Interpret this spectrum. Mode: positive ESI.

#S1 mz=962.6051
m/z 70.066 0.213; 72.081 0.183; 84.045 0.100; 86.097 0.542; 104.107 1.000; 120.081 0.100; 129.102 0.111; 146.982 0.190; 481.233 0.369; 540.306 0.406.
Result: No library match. No confident formula. Small ions: 129.102 C6H13N2O+, 120.081 C8H10N+, 104.107 C5H14NO+, 86.097 C5H12N+, 84.045 C4H6NO+, 72.081 C4H10N+, 70.066 C4H8N+. Often a marker: 104.107 (choline), 86.097 (leucine or isoleucine immonium), 70.066 (proline immonium); isomers are possible. It comes off at 344 s.
